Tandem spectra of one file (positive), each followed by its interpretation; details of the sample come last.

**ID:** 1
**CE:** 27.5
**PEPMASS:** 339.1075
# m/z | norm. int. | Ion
147.0441 | 100 | C9H7O2+
119.0494 | 22 | C8H7O+
152.0708 | 18 | 
164.0706 | 15 | 
91.0548 | 14 | C7H7+
136.0760 | 13 | 
303.1336 | 6 | 
122.0604 | 6 | 
182.0811 | 4 | 
321.1445 | 4 | 
//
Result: [M+H]+ of C16H18O8; a weak lead is 4-P-Coumaroylquinic acid, O=C(C=Cc1ccc(O)cc1)OC1C(O)CC(O)(C(=O)O)CC1O or something close to it. Confidence 0.51.
Chance of each structure for C16H18O8 [M+H]+: O=C(C=Cc1ccc(O)cc1)OC1CC(O)(C(=O)O)CC(O)C1O, p=0.17; 4-P-Coumaroylquinic acid, O=C(C=Cc1ccc(O)cc1)OC1C(O)CC(O)(C(=O)O)CC1O, p=0.08; O=C(C=Cc1ccc(O)cc1)OC1(C(=O)O)CC(O)C(O)C(O)C1, p=0.04; O=C(C=Cc1ccc(O)cc1)OC(=O)C1(O)CC(O)C(O)C(O)C1, p=0.03; not listed, p=0.68

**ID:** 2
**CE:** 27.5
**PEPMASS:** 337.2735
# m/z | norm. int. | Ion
81.0706 | 100 | C6H9+
95.0861 | 72 | C7H11+
69.0707 | 57 | C5H9+
319.2632 | 56 | C21H35O2+
151.1118 | 55 | C10H15O+
337.2736 | 49 | C21H37O3+ (precursor)
109.1016 | 49 | C8H13+
93.0704 | 46 | C7H9+
107.0859 | 46 | C8H11+
147.1169 | 36 | C11H15+
//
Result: Tentatively the lipid MG 18:2 (C21H38O4, [M+H-H2O]+). Confidence 0.67.

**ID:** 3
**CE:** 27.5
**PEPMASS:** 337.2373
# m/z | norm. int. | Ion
81.0706 | 100 | C6H9+
95.0861 | 87 | C7H11+
67.0551 | 83 | C5H7+
69.0706 | 59 | C5H9+
109.0287 | 47 | C6H5O2+
119.0856 | 40 | C9H11+
105.0702 | 40 | C8H9+
109.1015 | 39 | C8H13+
93.0704 | 38 | C7H9+
55.0551 | 36 | C4H7+
//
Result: Likely formula C20H32O4 ([M+H]+, ion C20H33O4+). Confidence 0.75.

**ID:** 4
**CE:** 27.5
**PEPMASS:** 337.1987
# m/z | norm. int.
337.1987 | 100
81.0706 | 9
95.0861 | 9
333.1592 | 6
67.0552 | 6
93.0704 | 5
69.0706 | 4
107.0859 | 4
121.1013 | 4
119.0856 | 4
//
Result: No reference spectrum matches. Formula: undetermined. By mass alone: 121.1013 C9H13+, 119.0856 C9H11+, 107.0859 C8H11+, 95.0861 C7H11+, 93.0704 C7H9+.

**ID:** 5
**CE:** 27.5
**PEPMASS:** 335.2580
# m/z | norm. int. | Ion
335.2581 | 100 | C21H35O3+ (precursor)
67.0551 | 86 | C5H7+
81.0706 | 80 | C6H9+
95.0861 | 68 | C7H11+
93.0705 | 50 | C7H9+
79.0549 | 47 | C6H7+
107.0860 | 30 | C8H11+
109.1016 | 30 | C8H13+
91.0548 | 25 | C7H7+
57.0344 | 23 | C3H5O+
//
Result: Tentatively the lipid MG 18:3 (C21H36O4, [M+H-H2O]+). Confidence 0.60.

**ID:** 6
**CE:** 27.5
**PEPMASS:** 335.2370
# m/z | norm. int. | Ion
67.0551 | 100 | C5H7+
81.0706 | 95 | C6H9+
95.0861 | 79 | C7H11+
93.0705 | 65 | C7H9+
79.0550 | 54 | C6H7+
105.0704 | 48 | C8H9+
91.0548 | 44 | C7H7+
107.0859 | 42 | C8H11+
133.1013 | 42 | C10H13+
131.0858 | 38 | C10H11+
//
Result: Best ion formula, uncertain: C24H31O+. The call may need more than this one scan. Confidence 0.51.

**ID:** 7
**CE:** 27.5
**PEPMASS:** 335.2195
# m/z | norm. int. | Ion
335.2193 | 100 | C18H32NaO4+ (precursor)
81.0706 | 6 | C6H9+
95.0862 | 5 | C7H11+
67.0550 | 4 | C5H7+
93.0704 | 4 | C7H9+
79.0549 | 3 | C6H7+
107.0860 | 3 | C8H11+
105.0703 | 2 | C8H9+
91.0547 | 2 | C7H7+
69.0707 | 2 | C5H9+
//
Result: Likely formula C18H32O4 ([M+Na]+, ion C18H32NaO4+). Confidence 0.87.

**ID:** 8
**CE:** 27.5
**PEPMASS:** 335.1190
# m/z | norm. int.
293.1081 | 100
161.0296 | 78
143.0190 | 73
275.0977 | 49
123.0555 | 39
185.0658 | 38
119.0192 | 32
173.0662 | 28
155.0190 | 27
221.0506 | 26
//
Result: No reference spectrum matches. Formula: undetermined. Losses from the precursor: C2H2O to 293.1081, C2H4O2 to 275.0977, C6H10O5 to 173.0662. By mass alone: 123.0555 C6H7N2O+.

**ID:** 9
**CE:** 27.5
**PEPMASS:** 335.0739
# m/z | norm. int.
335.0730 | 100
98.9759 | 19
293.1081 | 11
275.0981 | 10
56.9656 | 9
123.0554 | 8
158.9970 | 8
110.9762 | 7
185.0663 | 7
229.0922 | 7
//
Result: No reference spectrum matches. Formula: undetermined. By mass alone: 123.0554 C6H7N2O+.

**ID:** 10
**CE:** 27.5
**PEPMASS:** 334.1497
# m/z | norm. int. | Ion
172.0969 | 100 | C8H14NO3+
154.0863 | 59 | C8H12NO2+
126.0916 | 43 | C7H12NO+
155.0704 | 34 | C8H11O3+
127.0755 | 20 | C7H11O2+
81.0707 | 19 | C6H9+
85.0292 | 18 | C4H5O2+
109.0652 | 18 | C7H9O+
334.1470 | 14 | C14H24NO8+ (precursor)
69.0343 | 9 | C4H5O+
//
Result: Likely formula C14H23NO8 ([M+H]+, ion C14H24NO8+). Confidence 0.76.

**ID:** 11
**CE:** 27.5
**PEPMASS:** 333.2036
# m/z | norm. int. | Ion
333.2036 | 100 | C18H30NaO4+ (precursor)
98.9848 | 6 | 
195.0995 | 3 | C9H16NaO3+
81.0704 | 2 | C6H9+
95.0859 | 2 | C7H11+
67.0549 | 2 | C5H7+
105.0701 | 2 | C8H9+
79.0550 | 2 | C6H7+
71.0054 | 2 | 
55.0550 | 2 | C4H7+
//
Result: Best ion formula, uncertain: C18H30NaO4+. Confidence 0.57.

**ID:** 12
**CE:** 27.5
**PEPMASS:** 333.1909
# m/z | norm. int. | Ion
153.1275 | 100 | C10H17O+
174.1127 | 47 | 
85.0291 | 47 | C4H5O2+
138.0914 | 38 | 
81.0705 | 37 | C6H9+
171.1382 | 36 | C10H19O2+
98.9847 | 33 | 
110.0966 | 29 | 
141.1274 | 29 | C9H17O+
297.1809 | 27 | 
//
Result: Likely formula C16H28O7 ([M+H]+, ion C16H29O7+). Confidence 0.83.

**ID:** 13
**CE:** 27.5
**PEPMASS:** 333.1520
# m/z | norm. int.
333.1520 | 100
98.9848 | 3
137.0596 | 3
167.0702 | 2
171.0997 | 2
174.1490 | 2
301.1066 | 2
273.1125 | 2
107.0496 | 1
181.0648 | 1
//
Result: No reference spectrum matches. Formula: undetermined. Losses from the precursor: C6H10O5 to 171.0997. By mass alone: 174.1490 C9H20NO2+, 107.0496 C7H7O+.

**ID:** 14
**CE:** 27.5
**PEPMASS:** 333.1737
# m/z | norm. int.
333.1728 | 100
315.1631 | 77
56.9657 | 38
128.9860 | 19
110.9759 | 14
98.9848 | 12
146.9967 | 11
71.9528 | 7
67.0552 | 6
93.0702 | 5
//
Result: Reads as calcium adduct ion (CaC18H29O3+). Confidence 0.52.

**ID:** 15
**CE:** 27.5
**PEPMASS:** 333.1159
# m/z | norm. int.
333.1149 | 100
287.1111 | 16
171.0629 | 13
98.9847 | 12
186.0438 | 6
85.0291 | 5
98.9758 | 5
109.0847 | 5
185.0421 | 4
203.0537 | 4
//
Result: Likely formula C12H22O9 ([M+Na]+, ion C12H22NaO9+).

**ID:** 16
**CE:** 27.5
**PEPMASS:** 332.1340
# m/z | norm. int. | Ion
108.0812 | 100 | C7H10N+
152.0707 | 66 | C8H10NO2+
332.1340 | 56 | C14H22NO8+ (precursor)
314.1233 | 43 | C14H20NO7+
85.0291 | 16 | C4H5O2+
124.0760 | 16 | C7H10NO+
161.0554 | 15 | 
136.0758 | 13 | C8H10NO+
69.0343 | 12 | C4H5O+
134.0602 | 10 | C8H8NO+
//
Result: [M+H]+ of C14H21NO8; a weak lead is Pyridoxine + O-Hex, Cc1ncc(COC2OC(CO)C(O)C(O)C2O)c(CO)c1O or something close to it. Class: Pyridines and derivatives. Confidence 0.67.
Chance of each structure for C14H21NO8 [M+H]+: Pyridoxine + O-Hex, Cc1ncc(COC2OC(CO)C(O)C(O)C2O)c(CO)c1O, p=0.24; Cc1ncc(COCC2OC(O)C(O)C(O)C2O)c(CO)c1O, p=0.06; Cc1ncc(COC2(CO)OC(CO)C(O)C2O)c(CO)c1O, p=0.04; not listed, p=0.66

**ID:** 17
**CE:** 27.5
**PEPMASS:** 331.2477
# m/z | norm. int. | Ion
98.9846 | 100 | 
277.2157 | 28 | 
95.0861 | 28 | C7H11+
67.0551 | 27 | C5H7+
93.0704 | 23 | C7H9+
81.0705 | 22 | C6H9+
79.0549 | 21 | C6H7+
69.0706 | 21 | C5H9+
135.1170 | 17 | C10H15+
295.2274 | 17 | C18H31O3+
//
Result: Likely formula C18H34O5 ([M+H]+, ion C18H35O5+). Confidence 0.84.

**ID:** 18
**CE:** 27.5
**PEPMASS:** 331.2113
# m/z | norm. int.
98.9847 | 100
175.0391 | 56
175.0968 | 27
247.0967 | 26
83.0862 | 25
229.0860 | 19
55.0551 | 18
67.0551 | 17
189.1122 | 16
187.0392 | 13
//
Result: Best ion formula, uncertain: C17H31O6+. The call may need more than this one scan. Some main peaks are unassigned, so the spectrum may be mixed.

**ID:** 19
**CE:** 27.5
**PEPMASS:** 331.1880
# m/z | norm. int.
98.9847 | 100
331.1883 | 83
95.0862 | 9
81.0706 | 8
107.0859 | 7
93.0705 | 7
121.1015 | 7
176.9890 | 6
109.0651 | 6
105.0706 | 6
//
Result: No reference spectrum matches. Candidate ion formulas, none certain: C18H28NaO4+, score 0.09. By mass alone: 121.1015 C9H13+, 109.0651 C7H9O+, 107.0859 C8H11+, 105.0706 C8H9+, 95.0862 C7H11+, 93.0705 C7H9+.

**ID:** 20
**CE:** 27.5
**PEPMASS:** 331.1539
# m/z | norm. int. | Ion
151.0754 | 100 | C9H11O2+
137.0597 | 92 | C8H9O2+
98.9846 | 69 | 
287.1277 | 47 | C17H19O4+
189.0912 | 38 | C12H13O2+
255.1017 | 34 | C16H15O3+
227.1064 | 31 | C15H15O2+
91.0548 | 29 | C7H7+
195.0805 | 26 | C14H11O+
163.0754 | 25 | C10H11O2+
//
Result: Likely formula C19H22O5 ([M+H]+, ion C19H23O5+). Confidence 0.86.

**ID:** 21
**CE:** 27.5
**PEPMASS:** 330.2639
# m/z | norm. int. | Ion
98.9846 | 100 | 
60.0452 | 29 | 
67.0551 | 18 | C5H7+
81.0706 | 17 | C6H9+
95.0861 | 15 | C7H11+
74.0244 | 14 | 
87.0447 | 11 | C4H7O2+
109.1017 | 10 | C8H13+
69.0706 | 10 | C5H9+
55.0550 | 9 | C4H7+
//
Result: The ion is C18H36NO4+. Confidence 0.99.

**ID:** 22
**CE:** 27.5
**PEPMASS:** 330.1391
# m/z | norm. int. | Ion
73.0292 | 100 | C3H5O2+
85.0290 | 72 | C4H5O2+
133.0496 | 47 | C5H9O4+
97.0289 | 42 | C5H5O2+
145.0495 | 38 | C6H9O4+
115.0393 | 30 | C5H7O3+
69.0343 | 26 | C4H5O+
127.0391 | 23 | C6H7O3+
163.0603 | 19 | C6H11O5+
57.0344 | 19 | C3H5O+
//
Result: [M+NH4]+ of C11H20O10; a weak lead is Glcp-(1<->1)-Xylp, OCC1OC(OC2OCC(O)C(O)C2O)C(O)C(O)C1O or something close to it. Class: Organooxygen compounds. Confidence 0.51.
Chance of each structure for C11H20O10 [M+NH4]+: Vicianose, OC1COC(OCC2OC(O)C(O)C(O)C2O)C(O)C1O, p=0.14; Glcp-(1<->1)-Xylp, OCC1OC(OC2OCC(O)C(O)C2O)C(O)C(O)C1O, p=0.07; Galactose-beta-1,4-xylose, OCC1OC(OC2COC(O)C(O)C2O)C(O)C(O)C1O, p=0.07; sambubiose, OCC1OC(O)C(OC2OCC(O)C(O)C2O)C(O)C1O, p=0.04; beta-Gal-(1->3)-Ara, OCC1OC(OC2C(O)COC(O)C2O)C(O)C(O)C1O, p=0.04; not listed, p=0.64

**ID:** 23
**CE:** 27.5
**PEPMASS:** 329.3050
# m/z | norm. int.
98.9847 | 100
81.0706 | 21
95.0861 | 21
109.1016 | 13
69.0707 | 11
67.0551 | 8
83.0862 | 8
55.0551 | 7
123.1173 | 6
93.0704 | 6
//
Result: Likely formula C20H40O3 ([M+H]+, ion C20H41O3+). Some main peaks are unassigned, so the spectrum may be mixed.

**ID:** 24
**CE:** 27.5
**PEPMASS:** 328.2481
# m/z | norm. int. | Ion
98.9846 | 100 | 
189.1120 | 56 | C9H17O4+
107.0859 | 50 | C8H11+
275.2007 | 41 | C18H27O2+
97.1016 | 38 | C7H13+
125.0963 | 35 | C8H13O+
55.0551 | 29 | C4H7+
83.0861 | 23 | C6H11+
79.0549 | 15 | C6H7+
81.0707 | 13 | C6H9+
//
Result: The ion is C18H34NO4+. Confidence 0.93.

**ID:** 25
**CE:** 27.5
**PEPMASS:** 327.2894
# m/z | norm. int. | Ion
98.9847 | 100 | 
81.0706 | 93 | C6H9+
95.0861 | 81 | C7H11+
109.1016 | 52 | C8H13+
67.0551 | 43 | C5H7+
69.0707 | 40 | C5H9+
93.0705 | 34 | C7H9+
149.1326 | 32 | C11H17+
107.0860 | 32 | C8H11+
309.2793 | 31 | C20H37O2+
//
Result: Likely formula C20H38O3 ([M+H]+, ion C20H39O3+). Confidence 0.87.

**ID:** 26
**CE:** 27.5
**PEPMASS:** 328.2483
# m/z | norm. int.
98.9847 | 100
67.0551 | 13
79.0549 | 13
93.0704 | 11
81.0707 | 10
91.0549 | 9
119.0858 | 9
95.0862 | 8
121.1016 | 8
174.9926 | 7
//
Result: Likely formula C18H30O4 ([M+NH4]+, ion C18H34NO4+). Some main peaks are unassigned, so the spectrum may be mixed.

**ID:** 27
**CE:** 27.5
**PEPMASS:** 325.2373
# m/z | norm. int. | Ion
81.0705 | 100 | C6H9+
95.0861 | 91 | C7H11+
325.2386 | 81 | C19H33O4+ (precursor)
93.0704 | 60 | C7H9+
69.0706 | 58 | C5H9+
121.1016 | 56 | C9H13+
67.0550 | 56 | C5H7+
107.0861 | 47 | C8H11+
109.1015 | 44 | C8H13+
79.0549 | 40 | C6H7+
//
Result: Likely the lipid MG 16:3 (C19H32O4, [M+H]+). Confidence 0.81.

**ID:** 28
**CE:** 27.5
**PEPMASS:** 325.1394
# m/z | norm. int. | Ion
191.0815 | 100 | C10H11N2O2+ (piece *n1c(=O)c(=O)[nH]c2cc(C)c(C)cc21)
307.1286 | 32 | C15H19N2O5+
325.1394 | 22 | C15H21N2O6+ (precursor)
81.0341 | 17 | C5H5O+
69.0343 | 14 | C4H5O+
173.0710 | 13 | C10H9N2O+
147.0917 | 8 | C9H11N2+
99.0445 | 7 | C5H7O2+
145.0760 | 7 | C9H9N2+
175.0867 | 7 | C10H11N2O+
//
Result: Likely Quinoxalinedione + 2Methyl +, Cc1cc2[nH]c(=O)c(=O)n(CC(O)C(O)C(O)CO)c2cc1C (C15H20N2O6, [M+H]+). Class: Diazanaphthalenes. Confidence 0.84.
Chance of each structure for C15H20N2O6 [M+H]+: Quinoxalinedione + 2Methyl +, Cc1cc2[nH]c(=O)c(=O)n(CC(O)C(O)C(O)CO)c2cc1C, p=0.84; not listed, p=0.16

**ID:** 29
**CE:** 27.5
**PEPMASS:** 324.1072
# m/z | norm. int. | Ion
162.0551 | 100 | C9H8NO2+
324.1057 | 17 | C15H18NO7+ (precursor)
85.0291 | 2 | 
//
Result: Likely formula C15H17NO7 ([M+H]+, ion C15H18NO7+). Confidence 0.89.

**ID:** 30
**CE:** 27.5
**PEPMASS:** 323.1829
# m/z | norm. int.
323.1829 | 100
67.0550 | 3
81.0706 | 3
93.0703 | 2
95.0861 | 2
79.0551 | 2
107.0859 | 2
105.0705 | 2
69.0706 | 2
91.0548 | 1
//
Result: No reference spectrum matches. Formula: undetermined. By mass alone: 107.0859 C8H11+, 105.0705 C8H9+, 95.0861 C7H11+, 93.0703 C7H9+, 91.0548 C7H7+.

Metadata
Study organism: Ilex latifolia
Instrument: Q Exactive
Title: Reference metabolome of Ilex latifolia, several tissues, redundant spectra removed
